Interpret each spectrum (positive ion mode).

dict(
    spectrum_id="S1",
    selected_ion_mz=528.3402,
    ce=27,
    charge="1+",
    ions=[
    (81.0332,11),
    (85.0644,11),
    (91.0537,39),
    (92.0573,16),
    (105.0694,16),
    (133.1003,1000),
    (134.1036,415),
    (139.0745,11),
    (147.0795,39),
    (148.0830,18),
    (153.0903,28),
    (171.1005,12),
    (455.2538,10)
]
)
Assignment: Ion formula probably C32H47O6+. The selected precursor is its M+1 isotope peak. (p = 0.79). Retention time: 422 s.

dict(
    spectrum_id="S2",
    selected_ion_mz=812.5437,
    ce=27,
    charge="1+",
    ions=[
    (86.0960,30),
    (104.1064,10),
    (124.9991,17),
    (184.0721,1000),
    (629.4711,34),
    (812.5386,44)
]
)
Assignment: Likely the lipid PC 36:5;O2 (C44H78NO10P, [M+H]+). (p = 0.72). Retention time: 423 s.
Peak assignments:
184.0721: C5H15NO4P+
812.5386: C44H79NO10P+ precursor

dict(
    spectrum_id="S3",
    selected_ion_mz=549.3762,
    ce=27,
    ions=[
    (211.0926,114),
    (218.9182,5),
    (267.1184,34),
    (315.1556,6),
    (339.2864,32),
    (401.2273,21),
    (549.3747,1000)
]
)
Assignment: Ion formula probably C30H54NaO7+. Retention time: 423 s.
Peak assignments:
211.0926: C9H16NaO4+
267.1184: C12H20NaO5+
339.2864: C21H39O3+
549.3747: C30H54NaO7+ precursor

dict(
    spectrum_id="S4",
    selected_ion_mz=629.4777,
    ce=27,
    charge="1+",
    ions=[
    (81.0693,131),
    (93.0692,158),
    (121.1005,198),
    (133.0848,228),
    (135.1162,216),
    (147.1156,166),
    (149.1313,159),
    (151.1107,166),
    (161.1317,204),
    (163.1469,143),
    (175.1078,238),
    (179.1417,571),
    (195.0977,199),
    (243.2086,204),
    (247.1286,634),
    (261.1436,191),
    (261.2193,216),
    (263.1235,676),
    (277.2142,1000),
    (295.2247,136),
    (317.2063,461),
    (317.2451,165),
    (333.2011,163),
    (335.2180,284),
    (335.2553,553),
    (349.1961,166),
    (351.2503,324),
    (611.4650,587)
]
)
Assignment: Ion formula probably C39H65O6+. The spectrum may be mixed. Retention time: 424 s.
Peak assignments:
81.0693: C6H9+
93.0692: C7H9+
121.1005: C9H13+
135.1162: C10H15+
147.1156: C11H15+
149.1313: C11H17+
151.1107: C10H15O+
161.1317: C12H17+
163.1469: C12H19+
179.1417: C12H19O+
243.2086: C18H27+
261.2193: C18H29O+
277.2142: C18H29O2+
295.2247: C18H31O3+
317.2451: C21H33O2+
335.2553: C21H35O3+
351.2503: C21H35O4+
611.4650: C39H63O5+ (loss of H2O)

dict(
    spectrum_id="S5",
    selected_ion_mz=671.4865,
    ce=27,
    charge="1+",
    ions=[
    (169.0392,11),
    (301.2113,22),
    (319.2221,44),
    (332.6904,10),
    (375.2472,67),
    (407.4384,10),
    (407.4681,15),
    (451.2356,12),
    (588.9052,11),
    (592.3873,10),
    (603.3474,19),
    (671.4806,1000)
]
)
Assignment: Ion formula probably C39H68NaO7+. Retention time: 424 s.
Peak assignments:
301.2113: C18H30NaO2+
319.2221: C18H32NaO3+
375.2472: C21H36NaO4+
671.4806: C39H68NaO7+ precursor

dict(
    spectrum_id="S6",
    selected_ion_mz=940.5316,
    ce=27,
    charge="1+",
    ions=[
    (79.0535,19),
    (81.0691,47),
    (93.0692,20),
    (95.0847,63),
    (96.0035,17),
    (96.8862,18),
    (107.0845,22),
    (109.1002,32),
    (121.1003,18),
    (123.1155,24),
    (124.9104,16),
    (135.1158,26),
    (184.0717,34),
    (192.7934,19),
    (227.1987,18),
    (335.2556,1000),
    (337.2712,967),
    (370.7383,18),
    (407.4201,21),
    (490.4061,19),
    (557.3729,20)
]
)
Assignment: Ion formula probably C45H84NO15P2+. Another ion of the same compound would help confirm this. (p = 0.80). Retention time: 424 s.
Peak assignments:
81.0691: C6H9+
95.0847: C7H11+
335.2556: C21H35O3+
337.2712: C21H37O3+

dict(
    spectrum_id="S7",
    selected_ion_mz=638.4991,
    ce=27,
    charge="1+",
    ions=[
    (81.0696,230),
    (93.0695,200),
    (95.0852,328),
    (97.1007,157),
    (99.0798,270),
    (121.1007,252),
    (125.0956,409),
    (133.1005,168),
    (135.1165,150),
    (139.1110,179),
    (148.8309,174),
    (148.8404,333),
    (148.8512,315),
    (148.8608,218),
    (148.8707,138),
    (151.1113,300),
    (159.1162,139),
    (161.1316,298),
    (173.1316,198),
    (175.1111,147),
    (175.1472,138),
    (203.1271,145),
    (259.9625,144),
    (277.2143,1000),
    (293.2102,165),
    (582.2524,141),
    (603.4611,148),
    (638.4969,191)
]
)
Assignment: Likely formula C37H64O7 ([M+NH4]+, ion C37H68NO7+). A better scan would help confirm this. (p = 0.74). Retention time: 424 s.
Chance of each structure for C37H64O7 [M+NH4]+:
CCCCCC1OC1CC=CCCCCCCCC(=O)OCOC(=O)CCCCCCCC1OC1CC1OC1CCCCC (in silico) 0.09
CCCCCC=CCC1OC1CCCCCCCC(=O)OCOC(=O)CCCCCCCC1OC1CC1OC1CCCCC (in silico) 0.03
none of these 0.88
Peak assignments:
81.0696: C6H9+
93.0695: C7H9+
95.0852: C7H11+
97.1007: C7H13+
99.0798: C6H11O+
121.1007: C9H13+
125.0956: C8H13O+
133.1005: C10H13+
135.1165: C10H15+
139.1110: C9H15O+
151.1113: C10H15O+
159.1162: C12H15+
161.1316: C12H17+
173.1316: C13H17+
175.1111: C12H15O+
175.1472: C13H19+
203.1271: C10H19O4+
277.2143: C18H29O2+
293.2102: C18H29O3+
638.4969: C37H68NO7+ precursor

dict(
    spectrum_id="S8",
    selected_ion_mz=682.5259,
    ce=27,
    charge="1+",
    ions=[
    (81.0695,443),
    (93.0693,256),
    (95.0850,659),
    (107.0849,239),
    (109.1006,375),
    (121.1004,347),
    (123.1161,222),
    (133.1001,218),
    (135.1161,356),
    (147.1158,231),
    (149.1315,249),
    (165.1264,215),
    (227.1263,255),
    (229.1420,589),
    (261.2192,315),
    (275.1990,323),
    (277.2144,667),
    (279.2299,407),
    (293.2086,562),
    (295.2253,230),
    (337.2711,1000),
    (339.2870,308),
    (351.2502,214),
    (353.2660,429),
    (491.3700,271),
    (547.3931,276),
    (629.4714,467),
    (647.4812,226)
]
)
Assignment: Candidate ion formulas, none certain: C39H72NO8+ (96% of fragment height). Assuming C39H72NO8+: fragments: 629.4714 C39H65O6+, 491.3700 C30H51O5+, 353.2660 C21H37O4+, 351.2502 C21H35O4+, 339.2870 C21H39O3+, 337.2711 C21H37O3+, 295.2253 C18H31O3+, 293.2086 C18H29O3+, 279.2299 C18H31O2+, 277.2144 C18H29O2+, 275.1990 C18H27O2+, 261.2192 C18H29O+, 229.1420 C12H21O4+, 227.1263 C12H19O4+, 165.1264 C11H17O+, 149.1315 C11H17+, 147.1158 C11H15+, 135.1161 C10H15+, 133.1001 C10H13+, 123.1161 C9H15+, 121.1004 C9H13+, 109.1006 C8H13+, 107.0849 C8H11+, 95.0850 C7H11+, 93.0693 C7H9+, 81.0695 C6H9+. Retention time: 425 s.

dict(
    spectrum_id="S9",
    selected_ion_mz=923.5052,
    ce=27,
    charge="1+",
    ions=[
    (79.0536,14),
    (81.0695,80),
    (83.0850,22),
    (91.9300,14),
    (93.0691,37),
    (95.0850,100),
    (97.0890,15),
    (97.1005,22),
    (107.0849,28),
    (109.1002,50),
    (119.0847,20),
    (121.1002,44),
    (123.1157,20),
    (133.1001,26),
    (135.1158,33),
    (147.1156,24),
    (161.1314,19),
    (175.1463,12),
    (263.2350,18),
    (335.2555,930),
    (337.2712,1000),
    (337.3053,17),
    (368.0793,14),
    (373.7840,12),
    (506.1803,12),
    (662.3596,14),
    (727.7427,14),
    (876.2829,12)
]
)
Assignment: Likely formula C45H80O15P2 ([M+H]+, ion C45H81O15P2+). (p = 0.82). Retention time: 425 s.
Chance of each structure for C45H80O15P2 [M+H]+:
CCC=CC=CC=CCCCCCCCCCC(=O)OCC(O)COP(=O)(O)OCC(O)COP(=O)(O)OCC(O)COC(=O)CCCCCCCCC=CC=CCCCCC 0.30
none of these 0.70
Peak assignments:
81.0695: C6H9+
95.0850: C7H11+
109.1002: C8H13+
121.1002: C9H13+
335.2555: C21H35O3+
337.2712: C21H37O3+

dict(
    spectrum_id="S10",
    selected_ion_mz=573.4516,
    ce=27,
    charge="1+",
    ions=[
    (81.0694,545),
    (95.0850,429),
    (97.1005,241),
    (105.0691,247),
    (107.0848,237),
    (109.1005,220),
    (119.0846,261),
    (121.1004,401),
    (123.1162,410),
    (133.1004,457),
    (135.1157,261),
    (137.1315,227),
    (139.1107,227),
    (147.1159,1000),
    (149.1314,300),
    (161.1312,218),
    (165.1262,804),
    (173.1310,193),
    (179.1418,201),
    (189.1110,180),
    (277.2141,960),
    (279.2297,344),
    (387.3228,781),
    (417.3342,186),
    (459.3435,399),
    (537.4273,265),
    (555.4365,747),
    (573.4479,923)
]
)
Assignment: Ion formula probably C36H61O5+. A better scan would help confirm this. (p = 0.77). Retention time: 425 s.
Peak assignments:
81.0694: C6H9+
95.0850: C7H11+
97.1005: C7H13+
105.0691: C8H9+
107.0848: C8H11+
109.1005: C8H13+
119.0846: C9H11+
121.1004: C9H13+
123.1162: C9H15+
133.1004: C10H13+
135.1157: C10H15+
137.1315: C10H17+
139.1107: C9H15O+
147.1159: C11H15+
149.1314: C11H17+
161.1312: C12H17+
165.1262: C11H17O+
173.1310: C13H17+
179.1418: C12H19O+
189.1110: C9H17O4+
277.2141: C18H29O2+
279.2297: C18H31O2+
387.3228: C26H43O2+ (loss of C10H18O3)
417.3342: C27H45O3+ (loss of C9H16O2)
459.3435: C29H47O4+ (loss of C7H14O)
537.4273: C36H57O3+ (loss of 2 H2O)
555.4365: C36H59O4+ (loss of H2O)
573.4479: C36H61O5+ precursor

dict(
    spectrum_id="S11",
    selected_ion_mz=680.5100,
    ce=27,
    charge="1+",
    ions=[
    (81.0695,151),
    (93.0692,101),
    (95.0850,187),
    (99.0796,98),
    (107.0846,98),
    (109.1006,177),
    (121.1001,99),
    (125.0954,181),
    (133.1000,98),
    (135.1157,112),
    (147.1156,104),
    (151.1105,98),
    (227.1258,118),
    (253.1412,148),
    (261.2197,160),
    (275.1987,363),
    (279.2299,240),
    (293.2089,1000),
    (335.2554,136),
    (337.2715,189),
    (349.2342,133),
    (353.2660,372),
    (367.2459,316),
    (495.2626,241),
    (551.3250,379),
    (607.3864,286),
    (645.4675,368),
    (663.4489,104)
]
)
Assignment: Ion formula probably C39H70NO8+. Retention time: 425 s.
Peak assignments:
81.0695: C6H9+
93.0692: C7H9+
95.0850: C7H11+
99.0796: C6H11O+
107.0846: C8H11+
109.1006: C8H13+
121.1001: C9H13+
125.0954: C8H13O+
133.1000: C10H13+
135.1157: C10H15+
147.1156: C11H15+
151.1105: C10H15O+
227.1258: C12H19O4+
253.1412: C14H21O4+
261.2197: C18H29O+
275.1987: C18H27O2+
279.2299: C18H31O2+
293.2089: C18H29O3+
335.2554: C21H35O3+
337.2715: C21H37O3+
349.2342: C21H33O4+
353.2660: C21H37O4+
367.2459: C21H35O5+
645.4675: C39H65O7+ (loss of H2O + NH3)

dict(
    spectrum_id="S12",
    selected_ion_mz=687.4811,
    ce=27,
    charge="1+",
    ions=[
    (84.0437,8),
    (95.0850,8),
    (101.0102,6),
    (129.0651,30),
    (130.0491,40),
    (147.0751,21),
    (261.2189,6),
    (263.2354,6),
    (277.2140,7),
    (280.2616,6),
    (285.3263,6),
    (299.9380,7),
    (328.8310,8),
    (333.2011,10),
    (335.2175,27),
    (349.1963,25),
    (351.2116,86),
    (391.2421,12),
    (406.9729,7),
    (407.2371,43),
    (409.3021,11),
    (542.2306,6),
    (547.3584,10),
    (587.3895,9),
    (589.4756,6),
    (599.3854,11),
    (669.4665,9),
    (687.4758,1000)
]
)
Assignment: Mass differences fit H2O to 669.4665. Low-mass fragments fit 147.0751 C5H11N2O3+, 130.0491 C5H8NO3+, 129.0651 C5H9N2O2+, 95.0850 C7H11+, 84.0437 C4H6NO+. Retention time: 425 s.

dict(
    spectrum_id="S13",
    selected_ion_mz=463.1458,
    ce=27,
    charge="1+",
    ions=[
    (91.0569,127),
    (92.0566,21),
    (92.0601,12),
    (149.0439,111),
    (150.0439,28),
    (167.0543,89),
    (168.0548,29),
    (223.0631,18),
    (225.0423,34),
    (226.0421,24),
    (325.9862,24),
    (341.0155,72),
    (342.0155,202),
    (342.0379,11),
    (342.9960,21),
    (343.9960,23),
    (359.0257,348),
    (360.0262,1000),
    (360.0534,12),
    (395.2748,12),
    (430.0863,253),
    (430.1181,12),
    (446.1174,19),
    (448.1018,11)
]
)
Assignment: Likely siloxane background ion. A better scan would help confirm this. (p = 0.93). Retention time: 426 s.

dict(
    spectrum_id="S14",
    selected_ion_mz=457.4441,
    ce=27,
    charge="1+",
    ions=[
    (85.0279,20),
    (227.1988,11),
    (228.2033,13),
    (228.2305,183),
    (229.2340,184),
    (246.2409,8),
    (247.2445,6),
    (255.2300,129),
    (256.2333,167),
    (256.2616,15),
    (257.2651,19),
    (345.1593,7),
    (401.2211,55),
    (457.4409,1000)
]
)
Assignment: Ion formula probably C28H58NO3+. The selected precursor is its M+1 isotope peak. Retention time: 427 s.

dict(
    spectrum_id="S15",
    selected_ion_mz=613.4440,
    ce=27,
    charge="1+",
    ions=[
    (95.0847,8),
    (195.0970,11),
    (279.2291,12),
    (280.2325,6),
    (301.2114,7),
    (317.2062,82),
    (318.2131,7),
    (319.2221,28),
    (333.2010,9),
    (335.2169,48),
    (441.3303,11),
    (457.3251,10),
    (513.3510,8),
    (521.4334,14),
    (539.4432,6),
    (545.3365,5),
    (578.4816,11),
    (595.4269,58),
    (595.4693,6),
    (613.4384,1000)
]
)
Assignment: Ion formula probably C36H62NaO6+. (p = 0.50). Retention time: 427 s.
Peak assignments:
95.0847: C7H11+
195.0970: C9H16NaO3+
279.2291: C18H31O2+
301.2114: C18H30NaO2+
317.2062: C18H30NaO3+
319.2221: C18H32NaO3+
333.2010: C18H30NaO4+
335.2169: C18H32NaO4+
441.3303: C27H46NaO3+ (loss of C9H16O3)
457.3251: C27H46NaO4+ (loss of C9H16O2)
513.3510: C30H50NaO5+ (loss of C6H12O)
521.4334: C36H57O2+ (loss of H5NaO4)
539.4432: C36H59O3+ (loss of H3NaO3)
613.4384: C36H62NaO6+ precursor

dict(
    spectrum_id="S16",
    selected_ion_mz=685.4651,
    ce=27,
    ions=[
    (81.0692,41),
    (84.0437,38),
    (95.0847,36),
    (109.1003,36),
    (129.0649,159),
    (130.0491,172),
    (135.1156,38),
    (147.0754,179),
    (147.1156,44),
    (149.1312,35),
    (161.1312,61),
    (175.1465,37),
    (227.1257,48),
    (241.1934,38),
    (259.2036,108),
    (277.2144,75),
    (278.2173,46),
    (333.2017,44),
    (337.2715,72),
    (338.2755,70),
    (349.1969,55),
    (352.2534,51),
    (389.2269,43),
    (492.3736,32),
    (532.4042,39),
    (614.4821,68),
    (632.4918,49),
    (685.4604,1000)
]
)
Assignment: Ion formula probably C39H66NaO8+. This spectrum alone may not be enough to confirm it. (p = 0.53) The spectrum may be mixed. Retention time: 428 s.
Peak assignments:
81.0692: C6H9+
95.0847: C7H11+
109.1003: C8H13+
135.1156: C10H15+
147.1156: C11H15+
149.1312: C11H17+
161.1312: C12H17+
175.1465: C13H19+
227.1257: C12H19O4+
241.1934: C18H25+
259.2036: C18H27O+
277.2144: C18H29O2+
333.2017: C18H30NaO4+
337.2715: C21H37O3+
349.1969: C18H30NaO5+
389.2269: C21H34NaO5+
685.4604: C39H66NaO8+ precursor

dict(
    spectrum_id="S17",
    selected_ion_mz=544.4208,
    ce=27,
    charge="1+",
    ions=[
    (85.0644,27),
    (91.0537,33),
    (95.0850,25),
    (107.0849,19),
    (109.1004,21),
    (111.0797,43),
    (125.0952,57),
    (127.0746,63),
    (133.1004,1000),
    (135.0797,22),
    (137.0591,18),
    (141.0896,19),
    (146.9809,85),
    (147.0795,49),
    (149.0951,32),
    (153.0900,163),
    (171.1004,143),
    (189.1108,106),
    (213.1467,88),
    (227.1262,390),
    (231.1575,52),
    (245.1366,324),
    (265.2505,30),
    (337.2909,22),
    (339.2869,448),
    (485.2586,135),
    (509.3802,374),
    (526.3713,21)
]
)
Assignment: Ion formula probably C30H58NO7+. The spectrum may be mixed. Retention time: 428 s.
Peak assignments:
111.0797: C7H11O+
125.0952: C8H13O+
127.0746: C7H11O2+
133.1004: C10H13+
147.0795: C10H11O+
153.0900: C9H13O2+
171.1004: C9H15O3+
189.1108: C9H17O4+
213.1467: C12H21O3+
227.1262: C12H19O4+
231.1575: C12H23O4+
245.1366: C12H21O5+
339.2869: C21H39O3+
509.3802: C30H53O6+ (loss of H2O + NH3)

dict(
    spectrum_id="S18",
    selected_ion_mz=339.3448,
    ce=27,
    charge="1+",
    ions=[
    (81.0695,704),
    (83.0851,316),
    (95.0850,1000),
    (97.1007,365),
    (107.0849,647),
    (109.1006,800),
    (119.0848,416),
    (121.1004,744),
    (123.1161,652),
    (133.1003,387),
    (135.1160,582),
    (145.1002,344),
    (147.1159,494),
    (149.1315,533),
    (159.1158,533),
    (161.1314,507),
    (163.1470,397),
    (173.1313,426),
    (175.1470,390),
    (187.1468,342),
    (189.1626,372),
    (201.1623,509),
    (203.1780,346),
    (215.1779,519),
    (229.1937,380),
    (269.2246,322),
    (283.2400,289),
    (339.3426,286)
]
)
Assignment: Composition C22H44NO+; not identified further. The selected precursor is its M+1 isotope peak. (p = 0.98). Retention time: 428 s.

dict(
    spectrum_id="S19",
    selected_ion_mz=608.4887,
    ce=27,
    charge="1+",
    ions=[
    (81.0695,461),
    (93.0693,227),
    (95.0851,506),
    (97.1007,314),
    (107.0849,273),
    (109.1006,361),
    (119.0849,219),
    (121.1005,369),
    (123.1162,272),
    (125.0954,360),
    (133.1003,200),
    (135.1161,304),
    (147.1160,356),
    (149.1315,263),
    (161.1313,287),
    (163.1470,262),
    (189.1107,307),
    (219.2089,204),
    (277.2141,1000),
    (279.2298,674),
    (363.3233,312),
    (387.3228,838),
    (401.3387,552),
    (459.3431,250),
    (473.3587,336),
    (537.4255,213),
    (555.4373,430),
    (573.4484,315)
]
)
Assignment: Ion formula probably C36H66NO6+. A better scan would help confirm this. (p = 0.87). Retention time: 429 s.
Peak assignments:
81.0695: C6H9+
93.0693: C7H9+
95.0851: C7H11+
97.1007: C7H13+
107.0849: C8H11+
109.1006: C8H13+
119.0849: C9H11+
121.1005: C9H13+
123.1162: C9H15+
125.0954: C8H13O+
133.1003: C10H13+
135.1161: C10H15+
147.1160: C11H15+
149.1315: C11H17+
161.1313: C12H17+
163.1470: C12H19+
189.1107: C9H17O4+
219.2089: C16H27+
277.2141: C18H29O2+
279.2298: C18H31O2+
363.3233: C24H43O2+
387.3228: C26H43O2+
401.3387: C27H45O2+
537.4255: C36H57O3+ (loss of H9NO3)
555.4373: C36H59O4+ (loss of 2 H2O + NH3)
573.4484: C36H61O5+ (loss of H2O + NH3)

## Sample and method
Organism: Helicoverpa armigera
Mass spectrometer: Thermo Fusion Tribrid Orbitrap
Study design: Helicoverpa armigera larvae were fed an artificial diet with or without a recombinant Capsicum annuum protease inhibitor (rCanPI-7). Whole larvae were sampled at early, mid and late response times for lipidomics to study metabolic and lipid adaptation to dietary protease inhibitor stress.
Treatment: artificial diet (control)
Method: positive mode
Time: early response (0.5-6 h)
Medium: artificial diet
Material: whole larvae
Title: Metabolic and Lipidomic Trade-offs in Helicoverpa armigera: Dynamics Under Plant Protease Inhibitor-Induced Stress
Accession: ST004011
